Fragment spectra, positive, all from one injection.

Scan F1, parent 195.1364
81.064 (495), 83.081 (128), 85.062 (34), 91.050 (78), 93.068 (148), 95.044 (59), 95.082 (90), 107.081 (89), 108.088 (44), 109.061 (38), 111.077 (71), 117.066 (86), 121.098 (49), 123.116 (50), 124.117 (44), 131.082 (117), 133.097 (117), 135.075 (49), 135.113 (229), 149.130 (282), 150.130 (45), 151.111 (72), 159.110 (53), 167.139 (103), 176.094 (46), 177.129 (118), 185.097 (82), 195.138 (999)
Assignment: Ion formula C12H19O2+; adduct and structure open. Eluted at 203 s.

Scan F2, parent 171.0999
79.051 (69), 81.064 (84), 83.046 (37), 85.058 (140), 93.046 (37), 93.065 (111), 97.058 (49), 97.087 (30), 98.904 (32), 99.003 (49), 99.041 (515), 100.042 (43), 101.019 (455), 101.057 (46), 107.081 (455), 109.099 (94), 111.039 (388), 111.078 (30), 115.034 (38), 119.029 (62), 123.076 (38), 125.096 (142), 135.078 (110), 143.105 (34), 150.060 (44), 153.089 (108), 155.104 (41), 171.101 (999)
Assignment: Ion formula C9H15O3+; adduct and structure open. A better scan would help confirm this. Much of the strong signal is not assigned to this ion. Eluted at 204 s.

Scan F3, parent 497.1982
181.084 (22), 183.100 (27), 221.123 (21), 259.096 (61, C15H15O4+), 261.109 (999), 262.109 (72), 262.145 (32), 263.116 (22), 279.120 (21), 287.204 (22), 317.134 (24), 337.123 (20), 377.156 (55), 437.179 (76), 463.241 (23), 494.303 (23), 494.334 (33), 495.226 (39), 495.268 (41), 495.326 (34), 497.200 (359, precursor)
Assignment: Best ion formula, uncertain: C22H34NaO11+. A better scan would help confirm this. (p = 0.73). Eluted at 208 s.

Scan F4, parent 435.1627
97.095 (6), 125.091 (19), 153.086 (6), 171.100 (25, C9H15O3+), 172.104 (6), 175.111 (6), 189.110 (37, C9H17O4+), 227.127 (240, C12H19O4+), 228.130 (21), 235.132 (30, C14H19O3+), 241.145 (6), 245.137 (141), 246.140 (23), 317.137 (6), 375.212 (8), 377.156 (52), 377.229 (6), 378.161 (7), 397.221 (60), 398.223 (15), 415.233 (201), 416.238 (51), 417.238 (16), 433.255 (51), 435.163 (999, precursor)
Assignment: Best ion formula, uncertain: C20H28NaO9+. A better scan would help confirm this. (p = 0.76). Eluted at 208 s.

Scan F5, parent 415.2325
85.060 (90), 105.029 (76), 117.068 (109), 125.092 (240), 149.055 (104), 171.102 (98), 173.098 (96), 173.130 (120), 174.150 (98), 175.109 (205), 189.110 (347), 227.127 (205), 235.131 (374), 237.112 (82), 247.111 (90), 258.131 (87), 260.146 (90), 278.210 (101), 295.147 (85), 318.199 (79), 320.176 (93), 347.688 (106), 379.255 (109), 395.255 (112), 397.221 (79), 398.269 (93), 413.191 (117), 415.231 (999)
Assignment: Ion formula C21H35O8+; adduct and structure open. A better scan would help confirm this. Eluted at 209 s.

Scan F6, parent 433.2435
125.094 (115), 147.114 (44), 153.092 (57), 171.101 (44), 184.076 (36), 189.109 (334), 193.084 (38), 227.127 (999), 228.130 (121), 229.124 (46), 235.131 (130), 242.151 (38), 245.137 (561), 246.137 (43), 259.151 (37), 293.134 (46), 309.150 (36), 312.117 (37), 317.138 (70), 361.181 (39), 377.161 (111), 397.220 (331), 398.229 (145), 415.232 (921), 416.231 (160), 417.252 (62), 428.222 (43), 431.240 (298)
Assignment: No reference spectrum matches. No confident formula. Precursor loses H2O to 415.232, 2 H2O to 397.220. Eluted at 210 s.

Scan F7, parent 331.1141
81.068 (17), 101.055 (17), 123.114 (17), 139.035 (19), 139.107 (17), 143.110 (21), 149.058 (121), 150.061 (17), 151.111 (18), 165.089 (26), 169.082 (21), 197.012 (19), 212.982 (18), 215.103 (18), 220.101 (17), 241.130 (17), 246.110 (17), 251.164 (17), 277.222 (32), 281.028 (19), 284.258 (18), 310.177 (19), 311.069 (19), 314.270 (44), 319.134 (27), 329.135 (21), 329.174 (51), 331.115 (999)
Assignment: Best ion formula, uncertain: C18H19O6+. A better scan would help confirm this. Eluted at 210 s.

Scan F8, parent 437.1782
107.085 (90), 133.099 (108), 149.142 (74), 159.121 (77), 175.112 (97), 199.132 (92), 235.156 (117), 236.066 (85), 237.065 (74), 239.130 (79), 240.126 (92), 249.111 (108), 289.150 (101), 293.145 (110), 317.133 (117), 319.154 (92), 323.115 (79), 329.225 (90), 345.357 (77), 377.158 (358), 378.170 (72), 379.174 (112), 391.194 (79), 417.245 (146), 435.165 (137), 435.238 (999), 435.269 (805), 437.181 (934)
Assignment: Best ion formula, uncertain: C20H30NaO9+. A better scan would help confirm this. Eluted at 210 s.

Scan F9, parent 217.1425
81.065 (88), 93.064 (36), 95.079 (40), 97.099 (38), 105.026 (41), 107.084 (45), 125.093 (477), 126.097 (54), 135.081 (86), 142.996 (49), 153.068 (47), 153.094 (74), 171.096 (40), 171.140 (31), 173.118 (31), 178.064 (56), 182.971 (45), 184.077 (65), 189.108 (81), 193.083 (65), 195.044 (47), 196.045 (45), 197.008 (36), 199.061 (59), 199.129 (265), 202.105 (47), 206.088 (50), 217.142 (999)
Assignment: Ion C11H21O4+, likely [M+H]+ of C11H20O4; structure open. Eluted at 211 s.

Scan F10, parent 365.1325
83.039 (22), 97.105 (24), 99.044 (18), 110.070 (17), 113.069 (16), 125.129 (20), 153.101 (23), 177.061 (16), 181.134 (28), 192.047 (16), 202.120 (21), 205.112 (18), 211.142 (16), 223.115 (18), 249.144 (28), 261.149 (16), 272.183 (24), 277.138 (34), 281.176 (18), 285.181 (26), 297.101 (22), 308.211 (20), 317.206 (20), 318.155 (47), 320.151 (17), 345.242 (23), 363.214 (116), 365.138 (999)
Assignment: Ion formula C20H22NaO5+; adduct and structure open. This ion alone may not settle the call. Eluted at 211 s.

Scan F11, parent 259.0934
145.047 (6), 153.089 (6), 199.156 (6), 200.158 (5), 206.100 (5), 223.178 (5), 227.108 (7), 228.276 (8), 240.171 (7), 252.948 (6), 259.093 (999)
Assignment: Best ion formula, uncertain: C13H16NaO4+. A better scan would help confirm this. Eluted at 213 s.

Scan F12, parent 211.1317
79.042 (73), 81.026 (170), 93.039 (86), 95.044 (136), 97.021 (63), 99.039 (77), 99.078 (50), 105.029 (285), 111.077 (149), 113.080 (46), 114.063 (52), 131.094 (75), 133.056 (50), 147.113 (111), 149.058 (999, C9H9O2+ loss of C3H10O), 149.131 (46, C11H17+ loss of CH2O3), 150.063 (182), 153.065 (52), 157.041 (54), 165.000 (57), 165.127 (94, C11H17O+ loss of CH2O2), 175.111 (281, C12H15O+ loss of 2 H2O), 178.096 (46), 193.119 (486, C12H17O2+ loss of H2O), 194.125 (113), 195.101 (71, C11H15O3+ loss of CH4), 200.099 (65), 211.130 (850, precursor)
Assignment: Best ion formula, uncertain: C12H19O3+. (p = 0.57). Eluted at 214 s.

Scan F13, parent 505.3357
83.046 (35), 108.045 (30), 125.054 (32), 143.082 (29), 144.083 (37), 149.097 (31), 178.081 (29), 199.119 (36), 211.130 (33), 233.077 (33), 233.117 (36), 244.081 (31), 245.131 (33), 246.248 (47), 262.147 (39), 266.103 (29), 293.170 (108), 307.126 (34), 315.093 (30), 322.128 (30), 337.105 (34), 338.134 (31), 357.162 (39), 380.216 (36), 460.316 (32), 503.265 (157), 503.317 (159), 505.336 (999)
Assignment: Ion formula C24H50NaO9+; adduct and structure open. This ion alone may not settle the call. Eluted at 215 s.

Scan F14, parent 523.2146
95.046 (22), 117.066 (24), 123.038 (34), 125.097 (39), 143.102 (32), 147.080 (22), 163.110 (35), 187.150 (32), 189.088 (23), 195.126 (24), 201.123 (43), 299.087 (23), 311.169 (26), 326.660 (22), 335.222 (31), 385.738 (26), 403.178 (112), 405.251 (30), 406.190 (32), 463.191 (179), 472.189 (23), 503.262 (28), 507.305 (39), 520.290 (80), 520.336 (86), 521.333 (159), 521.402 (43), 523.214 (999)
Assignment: Best ion formula, uncertain: C24H36NaO11+. Eluted at 216 s.

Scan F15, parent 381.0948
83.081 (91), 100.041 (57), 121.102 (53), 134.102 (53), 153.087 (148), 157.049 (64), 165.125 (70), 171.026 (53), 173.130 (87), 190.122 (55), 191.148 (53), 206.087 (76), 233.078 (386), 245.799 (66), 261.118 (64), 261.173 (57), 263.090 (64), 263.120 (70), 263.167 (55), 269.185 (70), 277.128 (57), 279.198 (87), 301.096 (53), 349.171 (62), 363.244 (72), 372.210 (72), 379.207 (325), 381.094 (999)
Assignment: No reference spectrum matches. No confident formula. By mass alone: 121.102 C9H13+, 100.041 C4H6NO2+. Eluted at 217 s.

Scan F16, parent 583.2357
128.056 (23), 167.105 (20), 183.108 (25), 201.127 (31, C14H17O+), 262.161 (23), 267.163 (28), 269.160 (24, C11H25O7+), 283.129 (26), 321.137 (22), 337.108 (54), 343.148 (54, C18H24NaO5+), 349.199 (23), 373.204 (23, C15H33O10+), 400.194 (21), 403.176 (51, C15H31O12+), 407.206 (24), 409.168 (23), 425.221 (24), 463.194 (157), 464.198 (58), 523.219 (293, C26H35O11+ loss of H5NaO2), 524.217 (85), 580.231 (25), 580.276 (20), 580.351 (148), 581.279 (61), 581.363 (115), 583.236 (999, precursor)
Assignment: Best ion formula, uncertain: C26H40NaO13+. A better scan would help confirm this. (p = 0.77). Eluted at 218 s.

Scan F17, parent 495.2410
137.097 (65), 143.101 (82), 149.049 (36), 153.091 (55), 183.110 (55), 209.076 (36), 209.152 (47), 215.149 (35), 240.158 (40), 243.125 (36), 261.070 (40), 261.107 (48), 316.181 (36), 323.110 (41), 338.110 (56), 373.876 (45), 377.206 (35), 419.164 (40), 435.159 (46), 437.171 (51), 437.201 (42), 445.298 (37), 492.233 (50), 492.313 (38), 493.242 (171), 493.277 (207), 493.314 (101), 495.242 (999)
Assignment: Best ion formula, uncertain: C24H40NaO7S+. This ion alone may not settle the call. Eluted at 218 s.

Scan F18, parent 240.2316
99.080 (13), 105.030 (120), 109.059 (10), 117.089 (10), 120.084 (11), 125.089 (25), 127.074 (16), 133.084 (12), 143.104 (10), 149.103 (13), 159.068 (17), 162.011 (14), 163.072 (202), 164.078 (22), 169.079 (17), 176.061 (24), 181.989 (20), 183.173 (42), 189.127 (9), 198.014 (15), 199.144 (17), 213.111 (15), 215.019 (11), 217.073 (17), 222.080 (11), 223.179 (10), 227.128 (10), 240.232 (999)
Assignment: Best ion formula, uncertain: C15H30NO+. Possibly formed in the source. Eluted at 220 s.

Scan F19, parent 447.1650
89.054 (160), 91.065 (40), 105.023 (47), 149.022 (474, C8H5O3+), 149.058 (999, C9H9O2+), 149.130 (54), 150.060 (57), 167.087 (41), 175.111 (40, C12H15O+), 193.084 (218, C11H13O3+), 194.085 (50), 199.097 (48, C10H15O4+), 229.069 (66, C10H13O6+), 233.079 (48, C13H13O4+), 237.072 (197, C12H13O5+), 243.056 (65), 247.108 (58, C18H15O+), 281.101 (51, C14H17O6+), 295.095 (43, C18H15O4+), 297.143 (38), 329.176 (87, C20H25O4+), 331.216 (40), 341.101 (41, C19H17O6+), 349.197 (66), 387.185 (43), 426.713 (39), 445.239 (106), 445.306 (100)
Assignment: Ion C23H27O9+, likely [M+H]+ of C23H26O9; structure open. (p = 0.88). Eluted at 220 s.
Chance of each structure for C23H26O9 [M+H]+: O=C(OCCOCCOC(=O)c1ccccc1C(=O)OCCOCCO)c1ccccc1 (in silico) 22%; something else 78%

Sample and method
Sample origin: Homo sapiens
MS platform: maXis
Sample: material: skin; clinical group: healthy
Title: DrugMetabolism
